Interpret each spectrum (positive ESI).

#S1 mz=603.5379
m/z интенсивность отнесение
79.054 4.4 C6H7+
81.070 54.2 C6H9+
83.086 6.7 C6H11+
85.101 14.1 C6H13+
93.070 5.5 C7H9+
95.086 44.0 C7H11+
97.101 13.7 C7H13+
99.081 4.1 C6H11O+
105.070 5.0 C8H9+
109.102 24.4 C8H13+
111.117 5.1 C8H15+
121.102 6.5 C9H13+
123.117 7.9 C9H15+
603.535 100.0 precursor
-> Likely formula C39H72O5 ([M+H-H2O]+, ion C39H71O4+). Observed at 19.3 min.

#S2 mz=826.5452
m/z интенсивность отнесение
81.070 4.6 C6H9+
85.101 3.7
95.086 18.1 C7H11+
97.101 2.8
109.101 3.3
120.966 2.8
123.117 3.1
184.073 3.3
188.092 4.2 C8H14NO4+
194.080 4.8
220.037 13.9 C7H11NO5P+
268.056 2.9
292.056 20.9
523.473 100.0 C33H63O4+
-> [M+NH4]+ of C41H77O13P; a weak lead is CCCCCCCCCCCCCC(=O)OCC(COP(=O)(O)OCC(COC(=O)CCO)OC(=O)CCC)OC(=O)CCCCCCCCCCCCC or something close to it. Observed at 19.5 min.

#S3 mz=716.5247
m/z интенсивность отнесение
81.070 26.6 C6H9+
83.086 14.0 C6H11+
85.101 4.9 C6H13+
95.086 29.1 C7H11+
97.101 9.6 C7H13+
109.101 16.3 C8H13+
121.101 3.8
123.117 7.8 C9H15+
135.117 4.2 C10H15+
265.254 4.0 C18H33O+
563.503 3.6
576.512 3.6
577.518 100.0 C37H69O4+
603.536 26.0
-> Likely the lipid PA 36:3 (C39H71O8P, [M+NH4]+). Observed at 19.4 min.

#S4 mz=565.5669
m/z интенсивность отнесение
281.295 27.0 C18H37N2+
282.279 100.0 C18H36NO+
299.306 18.1 C18H39N2O+
309.326 31.6 C20H41N2+
310.310 95.0 C20H40NO+
327.337 20.9 C20H43N2O+
547.556 1.6
565.567 14.9 precursor
-> [M+H]+ of C36H72N2O2; a weak lead is N-[2-(hexadecanoylamino)ethyl]octadecanamide, CCCCCCCCCCCCCCCCCC(=O)NCCNC(=O)CCCCCCCCCCCCCCC or something close to it. Class: Fatty Acyls. Observed at 19.7 min.
Chance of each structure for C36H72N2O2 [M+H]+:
  N-[2-(hexadecanoylamino)ethyl]octadecanamide, CCCCCCCCCCCCCCCCCC(=O)NCCNC(=O)CCCCCCCCCCCCCCC: 51%
  other: 49%

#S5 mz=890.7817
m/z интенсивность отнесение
81.070 42.4 C6H9+
83.086 20.6 C6H11+
95.085 48.9 C7H11+
97.101 10.7 C7H13+
107.086 6.5 C8H11+
109.101 20.6 C8H13+
121.101 23.4 C9H13+
135.117 8.4 C10H15+
161.132 8.3 C12H17+
575.504 10.9 C37H67O4+
577.519 42.3 C37H69O4+
591.498 100.0 C37H67O5+
603.535 45.2 C39H71O4+
617.513 24.8 C39H69O5+
-> Tentative composition C55H104NO7+. Observed at 19.8 min.

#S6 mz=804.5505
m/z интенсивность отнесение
81.070 14.5 C6H9+
83.086 4.2 C6H11+
86.097 42.8 C5H12N+
93.070 4.9 C7H9+
95.086 12.4 C7H11+
109.101 6.4 C8H13+
123.117 4.2 C9H15+
146.982 100.0 C2H5NaO4P+
172.097 5.1 C8H14NO3+
535.472 20.7
599.503 11.2
621.486 62.7
745.478 35.1 C41H71NaO8P+ (C3H9N lost)
804.552 29.9 precursor
-> Tentatively the lipid PC 36:4 (C44H80NO8P, [M+Na]+). Observed at 19.6 min.

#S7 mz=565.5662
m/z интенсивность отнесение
193.113 1.6
200.152 1.7
218.224 1.8
281.295 29.2 C18H37N2+
282.279 100.0 C18H36NO+
299.306 21.6 C18H39N2O+
309.327 28.2 C20H41N2+
310.310 93.5 C20H40NO+
327.337 20.8 C20H43N2O+
414.129 2.1
453.534 2.0
533.035 1.6
550.179 1.7
565.565 15.1 precursor
-> [M+H]+ of C36H72N2O2; a weak lead is N-[2-(hexadecanoylamino)ethyl]octadecanamide, CCCCCCCCCCCCCCCCCC(=O)NCCNC(=O)CCCCCCCCCCCCCCC or something close to it. Class: Fatty Acyls. Observed at 19.4 min.
Chance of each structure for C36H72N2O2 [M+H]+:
  N-[2-(hexadecanoylamino)ethyl]octadecanamide, CCCCCCCCCCCCCCCCCC(=O)NCCNC(=O)CCCCCCCCCCCCCCC: 51%
  other: 49%

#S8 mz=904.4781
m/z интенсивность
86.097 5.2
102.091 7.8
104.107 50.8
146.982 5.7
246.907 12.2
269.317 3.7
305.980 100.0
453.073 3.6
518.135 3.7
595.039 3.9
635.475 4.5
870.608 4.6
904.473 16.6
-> By mass alone: 104.107 C5H14NO+, 86.097 C5H12N+. Observed at 19.6 min.

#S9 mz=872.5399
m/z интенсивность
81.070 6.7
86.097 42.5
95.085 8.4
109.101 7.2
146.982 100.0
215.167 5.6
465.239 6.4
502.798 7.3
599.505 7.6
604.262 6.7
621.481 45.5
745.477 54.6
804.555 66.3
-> By mass alone: 109.101 C8H13+, 95.085 C7H11+, 86.097 C5H12N+, 81.070 C6H9+. Observed at 19.7 min.

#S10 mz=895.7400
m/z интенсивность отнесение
79.054 6.3 C6H7+
81.070 7.5 C6H9+
83.086 5.5 C6H11+
95.086 16.3 C7H11+
109.101 7.8 C8H13+
121.101 6.5 C9H13+
133.101 5.7 C10H13+
293.208 5.4 C16H30NaO3+
319.223 6.5 C18H32NaO3+
595.468 6.4 C37H64NaO4+
599.500 6.9 C37H68NaO4+
600.508 17.1
613.482 9.3
895.735 100.0 precursor
-> Tentative composition C55H100NaO7+. Observed at 19.7 min.

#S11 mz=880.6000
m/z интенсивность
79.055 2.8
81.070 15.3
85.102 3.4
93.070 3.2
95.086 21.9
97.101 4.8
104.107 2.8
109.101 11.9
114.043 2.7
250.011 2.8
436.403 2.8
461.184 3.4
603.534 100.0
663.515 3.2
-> By mass alone: 109.101 C8H13+, 95.086 C7H11+, 81.070 C6H9+. Observed at 19.6 min.

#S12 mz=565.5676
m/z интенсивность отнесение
75.059 1.0
281.295 25.7 C18H37N2+
282.279 94.4 C18H36NO+
299.306 19.2 C18H39N2O+
309.326 27.2 C20H41N2+
310.310 100.0 C20H40NO+
327.337 14.7 C20H43N2O+
547.552 1.8
565.567 10.0 precursor
-> [M+H]+ of C36H72N2O2; a weak lead is N-[2-(hexadecanoylamino)ethyl]octadecanamide, CCCCCCCCCCCCCCCCCC(=O)NCCNC(=O)CCCCCCCCCCCCCCC or something close to it. Class: Fatty Acyls. Observed at 19.5 min.
Chance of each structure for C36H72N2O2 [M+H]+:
  N-[2-(hexadecanoylamino)ethyl]octadecanamide, CCCCCCCCCCCCCCCCCC(=O)NCCNC(=O)CCCCCCCCCCCCCCC: 51%
  other: 49%

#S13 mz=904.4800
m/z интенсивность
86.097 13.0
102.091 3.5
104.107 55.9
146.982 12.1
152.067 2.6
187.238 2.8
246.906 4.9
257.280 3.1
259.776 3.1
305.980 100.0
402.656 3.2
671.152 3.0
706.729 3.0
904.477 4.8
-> By mass alone: 104.107 C5H14NO+, 86.097 C5H12N+. Observed at 19.3 min.

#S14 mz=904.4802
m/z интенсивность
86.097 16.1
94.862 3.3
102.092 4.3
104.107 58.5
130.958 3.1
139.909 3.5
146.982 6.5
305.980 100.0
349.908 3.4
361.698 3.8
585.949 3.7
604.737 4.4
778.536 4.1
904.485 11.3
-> By mass alone: 104.107 C5H14NO+, 86.097 C5H12N+. Observed at 19.4 min.

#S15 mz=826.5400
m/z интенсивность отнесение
81.070 10.4 C6H9+
85.101 7.7 C6H13+
95.086 15.8 C7H11+
97.101 3.9
109.101 13.0 C8H13+
123.117 3.0
188.092 8.4 C8H14NO4+
194.078 2.6
211.206 3.2
220.037 10.9 C7H11NO5P+
268.056 2.5
292.056 7.1
304.079 3.3
523.472 100.0 C33H63O4+
-> [M+NH4]+ of C41H77O13P; a weak lead is CCCCCCCCCCCCCC(=O)OCC(COP(=O)(O)OCC(COC(=O)CCO)OC(=O)CCC)OC(=O)CCCCCCCCCCCCC or something close to it. Observed at 19.5 min.

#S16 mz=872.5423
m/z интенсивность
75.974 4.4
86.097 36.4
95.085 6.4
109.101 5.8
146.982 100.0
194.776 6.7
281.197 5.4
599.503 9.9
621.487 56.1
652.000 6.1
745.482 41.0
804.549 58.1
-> By mass alone: 109.101 C8H13+, 95.085 C7H11+, 86.097 C5H12N+. Observed at 19.3 min.

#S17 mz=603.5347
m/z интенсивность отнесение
79.055 6.3 C6H7+
81.070 43.4 C6H9+
83.086 17.5 C6H11+
93.070 8.0 C7H9+
95.086 52.1 C7H11+
97.101 12.9 C7H13+
105.070 4.8 C8H9+
107.086 7.6 C8H11+
109.101 29.3 C8H13+
119.085 4.9 C9H11+
123.116 12.4 C9H15+
133.102 5.5 C10H13+
263.236 5.1 C18H31O+
603.535 100.0 precursor
-> Likely formula C39H72O5 ([M+H-H2O]+, ion C39H71O4+). Class: Glycerolipids. Observed at 19.3 min.

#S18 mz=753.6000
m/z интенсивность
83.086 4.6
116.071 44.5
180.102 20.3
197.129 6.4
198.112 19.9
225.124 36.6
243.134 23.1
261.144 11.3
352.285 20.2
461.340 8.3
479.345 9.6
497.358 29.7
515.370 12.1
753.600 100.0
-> By mass alone: 116.071 C5H10NO2+, 83.086 C6H11+. Ranked ion formulas (unconfirmed): C43H81N2O8+ (score 0.32, explains 96%). Observed at 19.8 min.

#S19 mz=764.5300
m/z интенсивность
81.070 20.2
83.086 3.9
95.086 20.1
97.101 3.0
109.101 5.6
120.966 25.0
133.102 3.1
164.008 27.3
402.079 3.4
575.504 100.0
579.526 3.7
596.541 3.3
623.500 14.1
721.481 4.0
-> Tentative composition C40H77NO10P+. What was isolated is the M+2 isotope of that ion. Observed at 19.3 min.

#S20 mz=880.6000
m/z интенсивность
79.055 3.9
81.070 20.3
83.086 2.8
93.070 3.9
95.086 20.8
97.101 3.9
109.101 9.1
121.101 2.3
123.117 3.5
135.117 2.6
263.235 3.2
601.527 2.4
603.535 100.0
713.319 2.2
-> By mass alone: 109.101 C8H13+, 95.086 C7H11+, 81.070 C6H9+. Observed at 19.4 min.

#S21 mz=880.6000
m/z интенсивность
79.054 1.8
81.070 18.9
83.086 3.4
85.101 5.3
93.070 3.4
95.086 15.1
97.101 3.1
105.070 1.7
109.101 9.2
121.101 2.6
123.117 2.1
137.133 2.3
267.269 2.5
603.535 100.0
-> By mass alone: 109.101 C8H13+, 95.086 C7H11+, 85.101 C6H13+, 81.070 C6H9+. Observed at 19.4 min.

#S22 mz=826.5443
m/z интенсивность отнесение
81.070 9.3 C6H9+
83.086 7.0 C6H11+
85.101 7.8 C6H13+
95.086 15.0 C7H11+
97.101 6.1 C7H13+
109.101 10.3 C8H13+
122.060 1.6
123.117 4.1 C9H15+
188.092 7.6 C8H14NO4+
211.206 4.7 C14H27O+
220.037 13.1 C7H11NO5P+
239.238 3.5
286.069 3.2
523.472 100.0 C33H63O4+
-> [M+NH4]+ of C41H77O13P; a weak lead is CCCCCCCCCCCCCC(=O)OCC(COP(=O)(O)OCC(COC(=O)CCO)OC(=O)CCC)OC(=O)CCCCCCCCCCCCC or something close to it. This scan alone may not settle the call. Observed at 19.3 min.

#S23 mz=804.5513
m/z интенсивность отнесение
79.055 4.3 C6H7+
81.070 14.9 C6H9+
86.097 41.9 C5H12N+
93.070 5.0 C7H9+
95.086 13.6 C7H11+
109.101 6.3 C8H13+
121.101 3.8
146.982 100.0 C2H5NaO4P+
465.237 3.7
535.473 12.4
599.503 10.8
621.486 61.9
745.478 30.9 C41H71NaO8P+ (C3H9N lost)
804.553 25.2 precursor
-> Tentatively the lipid PC 36:4 (C44H80NO8P, [M+Na]+). Observed at 19.5 min.

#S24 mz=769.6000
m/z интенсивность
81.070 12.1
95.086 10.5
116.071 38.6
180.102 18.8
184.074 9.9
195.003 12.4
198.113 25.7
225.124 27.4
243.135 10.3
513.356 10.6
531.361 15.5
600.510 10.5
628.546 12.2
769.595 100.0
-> By mass alone: 116.071 C5H10NO2+, 95.086 C7H11+, 81.070 C6H9+. Observed at 19.5 min.

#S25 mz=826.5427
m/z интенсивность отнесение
81.070 9.4 C6H9+
83.086 7.6 C6H11+
85.101 5.8 C6H13+
95.085 15.5 C7H11+
97.101 4.1 C7H13+
109.101 10.5 C8H13+
111.117 1.9
123.117 5.2 C9H15+
137.133 2.3
188.092 6.6 C8H14NO4+
211.205 6.0 C14H27O+
220.038 14.5 C7H11NO5P+
292.056 2.2
523.472 100.0 C33H63O4+
-> [M+NH4]+ of C41H77O13P; a weak lead is CCCCCCCCCCCCCC(=O)OCC(COP(=O)(O)OCC(COC(=O)CCO)OC(=O)CCC)OC(=O)CCCCCCCCCCCCC or something close to it. Observed at 19.4 min.

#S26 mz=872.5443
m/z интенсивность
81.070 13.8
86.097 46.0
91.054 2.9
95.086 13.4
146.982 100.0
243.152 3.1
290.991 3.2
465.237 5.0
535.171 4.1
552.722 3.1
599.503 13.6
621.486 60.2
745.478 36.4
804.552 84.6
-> By mass alone: 95.086 C7H11+, 86.097 C5H12N+, 81.070 C6H9+. Observed at 19.8 min.

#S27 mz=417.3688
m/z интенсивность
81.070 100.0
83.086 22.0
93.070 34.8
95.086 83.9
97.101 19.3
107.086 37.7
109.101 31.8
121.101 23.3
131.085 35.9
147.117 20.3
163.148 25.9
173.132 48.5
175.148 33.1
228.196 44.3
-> Ranked ion formulas (unconfirmed): C23H49N2O4+ (score 0.61, explains 100%). Assuming C23H49N2O4+: peaks explained: 228.196 C13H26NO2+, 175.148 C13H19+, 173.132 C13H17+, 163.148 C12H19+, 147.117 C11H15+, 131.085 C10H11+, 121.101 C9H13+, 109.101 C8H13+, 107.086 C8H11+, 97.101 C7H13+, 95.086 C7H11+, 93.070 C7H9+, 83.086 C6H11+, 81.070 C6H9+. Observed at 19.4 min.

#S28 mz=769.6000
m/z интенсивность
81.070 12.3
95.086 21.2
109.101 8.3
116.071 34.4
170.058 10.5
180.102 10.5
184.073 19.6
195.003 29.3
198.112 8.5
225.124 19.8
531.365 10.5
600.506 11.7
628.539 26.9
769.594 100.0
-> By mass alone: 116.071 C5H10NO2+, 109.101 C8H13+, 95.086 C7H11+, 81.070 C6H9+. Observed at 19.6 min.

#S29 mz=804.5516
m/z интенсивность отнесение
79.054 3.6
81.070 14.5 C6H9+
86.097 43.8 C5H12N+
93.070 4.8 C7H9+
95.086 12.5 C7H11+
107.086 3.7
109.101 5.4 C8H13+
146.982 100.0 C2H5NaO4P+
465.239 3.5
535.471 4.9
599.504 10.8
621.486 60.5
745.478 29.3 C41H71NaO8P+ (C3H9N lost)
804.552 25.0 precursor
-> Tentatively the lipid PC 36:4 (C44H80NO8P, [M+Na]+). Observed at 19.4 min.

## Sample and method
Organism or sample type: Serratia plymuthica
Mass spectrometer: Q-Exactive
Preparation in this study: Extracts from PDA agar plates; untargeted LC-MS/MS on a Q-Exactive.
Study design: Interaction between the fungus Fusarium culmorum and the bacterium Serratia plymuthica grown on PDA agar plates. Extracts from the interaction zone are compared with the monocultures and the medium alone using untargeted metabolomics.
Medium: PDA agar
Treatment: monoculture
Data set: Fusarium - Serratia Interaction
Repository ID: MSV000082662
